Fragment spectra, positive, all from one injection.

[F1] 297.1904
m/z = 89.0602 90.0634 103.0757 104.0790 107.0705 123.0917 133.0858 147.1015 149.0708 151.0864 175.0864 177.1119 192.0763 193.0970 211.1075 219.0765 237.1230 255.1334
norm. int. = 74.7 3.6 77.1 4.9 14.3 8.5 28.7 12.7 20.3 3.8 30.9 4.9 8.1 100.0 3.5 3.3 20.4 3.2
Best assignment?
The ion is C13H29O7+. Eluted at 2.0 min.

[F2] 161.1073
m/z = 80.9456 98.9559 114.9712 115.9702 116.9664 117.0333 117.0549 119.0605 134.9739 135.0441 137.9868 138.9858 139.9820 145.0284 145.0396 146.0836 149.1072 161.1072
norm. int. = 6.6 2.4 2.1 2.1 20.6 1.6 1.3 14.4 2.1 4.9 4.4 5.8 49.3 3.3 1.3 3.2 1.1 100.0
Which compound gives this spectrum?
Tentative composition C10H13N2+. The call may need more than this one scan. Eluted at 1.8 min.

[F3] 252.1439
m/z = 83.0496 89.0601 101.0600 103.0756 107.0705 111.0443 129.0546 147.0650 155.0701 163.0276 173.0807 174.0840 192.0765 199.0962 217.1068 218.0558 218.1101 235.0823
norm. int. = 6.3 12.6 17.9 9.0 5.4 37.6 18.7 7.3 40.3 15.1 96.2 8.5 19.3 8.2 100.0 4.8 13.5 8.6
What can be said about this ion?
[M+NH4]+ of C10H18O6; a weak lead is 6-[2-(2-hydroxyethoxy)ethoxy]-6-oxohexanoic acid, O=C(O)CCCCC(=O)OCCOCCO or something close to it. Eluted at 1.9 min.
Chance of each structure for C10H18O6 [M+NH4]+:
- 6-[2-(2-hydroxyethoxy)ethoxy]-6-oxohexanoic acid, O=C(O)CCCCC(=O)OCCOCCO 0.41
- bis(2-hydroxyethyl) hexanedioate, O=C(CCCCC(=O)OCCO)OCCO 0.22
- bis(2-hydroxyethyl) 3-methylpentanedioate, CC(CC(=O)OCCO)CC(=O)OCCO 0.04
- something else 0.33

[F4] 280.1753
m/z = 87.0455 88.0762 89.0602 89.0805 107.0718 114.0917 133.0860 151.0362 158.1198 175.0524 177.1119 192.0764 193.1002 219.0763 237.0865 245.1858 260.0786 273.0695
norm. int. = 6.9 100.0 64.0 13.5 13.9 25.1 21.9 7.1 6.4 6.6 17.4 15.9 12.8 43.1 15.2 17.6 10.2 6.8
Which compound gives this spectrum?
Tentative composition C12H26NO6+. This scan alone may not settle the call. Eluted at 1.9 min.

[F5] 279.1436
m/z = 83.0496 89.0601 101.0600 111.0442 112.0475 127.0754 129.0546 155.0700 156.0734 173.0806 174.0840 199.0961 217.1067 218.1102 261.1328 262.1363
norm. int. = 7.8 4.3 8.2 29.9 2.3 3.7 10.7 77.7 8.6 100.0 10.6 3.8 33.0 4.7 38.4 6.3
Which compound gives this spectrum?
[M+H]+ of C12H22O7; a weak lead is O=C(CCCCC(=O)OCCOCCO)OCCO or something close to it. Eluted at 2.1 min.
Chance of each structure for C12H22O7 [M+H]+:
- O=C(CCCCC(=O)OCCOCCO)OCCO 0.27
- 6-[2-[2-(2-hydroxyethoxy)ethoxy]ethoxy]-6-oxohexanoic acid, O=C(O)CCCCC(=O)OCCOCCOCCO 0.03
- something else 0.70

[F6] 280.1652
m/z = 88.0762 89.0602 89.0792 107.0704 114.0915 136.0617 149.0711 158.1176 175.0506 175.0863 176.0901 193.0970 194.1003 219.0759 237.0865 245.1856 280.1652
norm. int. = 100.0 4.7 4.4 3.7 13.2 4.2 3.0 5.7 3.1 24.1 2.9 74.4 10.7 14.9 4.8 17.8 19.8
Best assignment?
Tentative composition C14H22N3O3+. Eluted at 1.7 min.

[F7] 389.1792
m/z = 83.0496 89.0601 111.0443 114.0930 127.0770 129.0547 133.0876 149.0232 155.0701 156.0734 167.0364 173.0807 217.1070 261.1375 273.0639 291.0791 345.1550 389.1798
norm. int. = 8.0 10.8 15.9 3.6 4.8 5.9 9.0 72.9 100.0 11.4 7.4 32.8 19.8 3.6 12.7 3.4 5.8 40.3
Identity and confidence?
[M+H]+ of C18H28O9; best candidate, uncertain: 1,4,7,14,17-pentaoxacyclotricosane-8,13,18,23-tetrone, O=C1CCCCC(=O)OCCOC(=O)CCCCC(=O)OCCOCCO1. Eluted at 2.0 min.
Chance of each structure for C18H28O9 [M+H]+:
- 1,4,7,14,17-pentaoxacyclotricosane-8,13,18,23-tetrone, O=C1CCCCC(=O)OCCOC(=O)CCCCC(=O)OCCOCCO1 0.64
- something else 0.36

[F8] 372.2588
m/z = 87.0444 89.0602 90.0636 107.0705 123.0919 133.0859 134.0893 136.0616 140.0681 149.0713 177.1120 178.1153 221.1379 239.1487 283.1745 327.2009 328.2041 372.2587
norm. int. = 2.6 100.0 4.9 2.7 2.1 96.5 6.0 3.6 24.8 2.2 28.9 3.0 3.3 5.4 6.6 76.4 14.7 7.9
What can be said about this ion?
Likely formula C16H34O8 ([M+NH4]+, ion C16H38NO8+). Eluted at 1.9 min.
Chance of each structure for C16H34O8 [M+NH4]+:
- CCOCCOCCOCCOCCOCCOCCOCCO 0.30
- CCC(O)COCCOCCOCCOCCOCCOCCO 0.05
- something else 0.65

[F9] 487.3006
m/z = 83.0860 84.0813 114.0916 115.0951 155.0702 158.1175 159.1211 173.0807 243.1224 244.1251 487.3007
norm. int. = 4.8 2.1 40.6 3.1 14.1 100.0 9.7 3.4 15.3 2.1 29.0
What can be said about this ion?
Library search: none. Formula candidates: C24H43N2O8+, score 0.30. Eluted at 2.1 min.

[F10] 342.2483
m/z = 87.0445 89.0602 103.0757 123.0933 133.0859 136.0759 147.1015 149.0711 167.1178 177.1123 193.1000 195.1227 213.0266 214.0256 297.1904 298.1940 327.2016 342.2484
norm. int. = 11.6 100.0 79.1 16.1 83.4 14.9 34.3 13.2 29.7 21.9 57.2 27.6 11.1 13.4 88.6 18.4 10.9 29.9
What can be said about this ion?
Likely formula C15H32O7 ([M+NH4]+, ion C15H36NO7+). This scan alone may not settle the call. Eluted at 2.1 min.

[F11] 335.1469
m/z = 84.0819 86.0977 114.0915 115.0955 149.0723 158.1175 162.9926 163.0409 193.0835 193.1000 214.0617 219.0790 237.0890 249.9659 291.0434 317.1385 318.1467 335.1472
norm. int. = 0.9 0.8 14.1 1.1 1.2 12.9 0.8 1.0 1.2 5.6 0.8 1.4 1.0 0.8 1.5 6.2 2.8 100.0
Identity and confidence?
The ion is C13H28KO7+. This ion alone may not settle the call. Eluted at 2.1 min.

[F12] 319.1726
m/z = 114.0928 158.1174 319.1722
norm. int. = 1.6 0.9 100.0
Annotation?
The ion is C13H28NaO7+. This ion alone may not settle the call. Eluted at 2.0 min.

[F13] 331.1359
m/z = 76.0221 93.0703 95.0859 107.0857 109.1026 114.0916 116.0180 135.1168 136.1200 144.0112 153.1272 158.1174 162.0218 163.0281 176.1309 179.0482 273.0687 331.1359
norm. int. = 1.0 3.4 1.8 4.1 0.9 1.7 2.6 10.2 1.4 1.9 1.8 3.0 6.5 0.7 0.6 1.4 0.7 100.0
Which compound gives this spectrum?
Likely formula C13H24O8 ([M+Na]+, ion C13H24NaO8+). This ion alone may not settle the call. Eluted at 2.0 min.

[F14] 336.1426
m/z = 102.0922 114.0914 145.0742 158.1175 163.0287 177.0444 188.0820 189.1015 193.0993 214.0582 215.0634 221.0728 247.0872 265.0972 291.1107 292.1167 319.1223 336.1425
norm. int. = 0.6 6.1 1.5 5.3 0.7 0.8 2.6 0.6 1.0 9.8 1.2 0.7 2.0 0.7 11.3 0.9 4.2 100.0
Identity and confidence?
Likely calcium adduct ion: CaC17H28O2S+. Eluted at 1.7 min.

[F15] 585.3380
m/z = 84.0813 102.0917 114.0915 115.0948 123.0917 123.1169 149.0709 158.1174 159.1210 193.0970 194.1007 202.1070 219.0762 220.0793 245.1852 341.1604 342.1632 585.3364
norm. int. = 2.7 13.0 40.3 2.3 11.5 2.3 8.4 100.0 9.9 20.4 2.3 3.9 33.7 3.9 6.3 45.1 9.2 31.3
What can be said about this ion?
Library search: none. Formula candidates: C29H49N2O10+, score 0.11. By mass alone: 123.0917 C7H11N2+. Eluted at 2.0 min.

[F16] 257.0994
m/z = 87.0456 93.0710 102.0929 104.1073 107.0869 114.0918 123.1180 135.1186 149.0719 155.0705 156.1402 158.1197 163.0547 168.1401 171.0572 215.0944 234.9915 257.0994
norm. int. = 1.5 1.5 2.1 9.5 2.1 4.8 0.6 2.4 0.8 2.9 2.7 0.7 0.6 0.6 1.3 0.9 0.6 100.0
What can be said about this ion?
Tentative composition C10H18NaO6+. This ion alone may not settle the call. Eluted at 1.7 min.

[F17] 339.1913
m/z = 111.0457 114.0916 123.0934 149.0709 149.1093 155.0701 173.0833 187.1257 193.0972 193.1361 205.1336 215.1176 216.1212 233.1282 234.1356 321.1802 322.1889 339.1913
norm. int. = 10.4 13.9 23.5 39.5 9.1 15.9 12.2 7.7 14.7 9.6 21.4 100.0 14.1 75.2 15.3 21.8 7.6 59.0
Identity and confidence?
Likely formula C17H26N2O5 ([M+H]+, ion C17H27N2O5+). This scan alone may not settle the call. Eluted at 1.7 min.

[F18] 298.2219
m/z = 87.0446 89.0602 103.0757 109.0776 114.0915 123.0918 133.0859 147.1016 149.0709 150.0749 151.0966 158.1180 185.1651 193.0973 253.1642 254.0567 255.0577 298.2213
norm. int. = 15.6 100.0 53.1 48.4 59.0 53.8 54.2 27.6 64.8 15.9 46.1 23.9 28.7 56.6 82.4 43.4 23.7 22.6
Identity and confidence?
Tentative composition C13H32NO6+. This scan alone may not settle the call. Eluted at 1.8 min.

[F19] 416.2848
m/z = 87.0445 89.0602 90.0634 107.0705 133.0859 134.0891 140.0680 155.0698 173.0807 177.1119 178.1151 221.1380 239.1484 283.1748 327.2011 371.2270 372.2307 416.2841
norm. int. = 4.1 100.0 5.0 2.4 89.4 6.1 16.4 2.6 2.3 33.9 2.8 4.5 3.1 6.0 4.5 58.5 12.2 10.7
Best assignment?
Likely formula C18H38O9 ([M+NH4]+, ion C18H42NO9+). Eluted at 2.1 min.
Chance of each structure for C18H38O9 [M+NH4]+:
- 3,6,9,12,15,18,21,24-octaoxahexacosan-1-ol, CCOCCOCCOCCOCCOCCOCCOCCOCCO 0.41
- something else 0.59

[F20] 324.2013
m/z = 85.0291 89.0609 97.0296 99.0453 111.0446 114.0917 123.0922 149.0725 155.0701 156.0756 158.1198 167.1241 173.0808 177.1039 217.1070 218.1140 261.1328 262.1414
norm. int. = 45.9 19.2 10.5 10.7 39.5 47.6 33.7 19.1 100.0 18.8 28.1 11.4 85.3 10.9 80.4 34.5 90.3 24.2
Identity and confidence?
The ion is C14H30NO7+. This scan alone may not settle the call. Eluted at 2.1 min.

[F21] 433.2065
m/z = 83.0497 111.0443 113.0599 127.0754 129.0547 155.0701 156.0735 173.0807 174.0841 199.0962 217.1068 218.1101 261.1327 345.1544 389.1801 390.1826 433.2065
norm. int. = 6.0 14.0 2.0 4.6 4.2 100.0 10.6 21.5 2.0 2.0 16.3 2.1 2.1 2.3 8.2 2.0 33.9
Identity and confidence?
[M+H]+ of C20H32O10; best candidate, uncertain: 1,4,7,14,17,20-hexaoxacyclohexacosane-8,13,21,26-tetrone, O=C1CCCCC(=O)OCCOCCOC(=O)CCCCC(=O)OCCOCCO1. Eluted at 2.1 min.
Chance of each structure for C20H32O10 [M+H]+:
- 1,4,7,14,17,20-hexaoxacyclohexacosane-8,13,21,26-tetrone, O=C1CCCCC(=O)OCCOCCOC(=O)CCCCC(=O)OCCOCCO1 0.67
- something else 0.33

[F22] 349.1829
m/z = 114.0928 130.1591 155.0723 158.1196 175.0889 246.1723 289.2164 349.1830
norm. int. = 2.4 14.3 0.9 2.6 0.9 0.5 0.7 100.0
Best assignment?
The ion is C14H30NaO8+. This ion alone may not settle the call. Eluted at 2.0 min.

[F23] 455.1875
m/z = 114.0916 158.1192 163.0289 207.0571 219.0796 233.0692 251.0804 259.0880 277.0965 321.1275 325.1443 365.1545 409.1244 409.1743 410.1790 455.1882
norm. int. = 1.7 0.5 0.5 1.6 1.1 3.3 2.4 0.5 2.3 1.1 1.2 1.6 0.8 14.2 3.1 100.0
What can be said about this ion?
The ion is C20H32NaO10+. This ion alone may not settle the call. Eluted at 2.1 min.

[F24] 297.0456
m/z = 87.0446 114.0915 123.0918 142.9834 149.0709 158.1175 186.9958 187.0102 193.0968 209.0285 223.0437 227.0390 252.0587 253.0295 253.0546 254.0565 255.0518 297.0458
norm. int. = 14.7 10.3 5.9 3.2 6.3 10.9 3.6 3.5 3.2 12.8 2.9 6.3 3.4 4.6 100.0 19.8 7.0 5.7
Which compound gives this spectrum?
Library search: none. Formula: undetermined. By mass alone: 87.0446 C4H7O2+. Eluted at 1.9 min.

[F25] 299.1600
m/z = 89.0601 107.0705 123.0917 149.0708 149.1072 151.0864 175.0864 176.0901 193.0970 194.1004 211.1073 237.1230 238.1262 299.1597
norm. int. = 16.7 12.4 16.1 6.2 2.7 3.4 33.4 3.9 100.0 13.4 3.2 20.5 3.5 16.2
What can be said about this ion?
Tentative composition C14H23N2O5+. Eluted at 2.0 min.

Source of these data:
Organism: Homo sapiens
MS platform: Q Exactive
Preparation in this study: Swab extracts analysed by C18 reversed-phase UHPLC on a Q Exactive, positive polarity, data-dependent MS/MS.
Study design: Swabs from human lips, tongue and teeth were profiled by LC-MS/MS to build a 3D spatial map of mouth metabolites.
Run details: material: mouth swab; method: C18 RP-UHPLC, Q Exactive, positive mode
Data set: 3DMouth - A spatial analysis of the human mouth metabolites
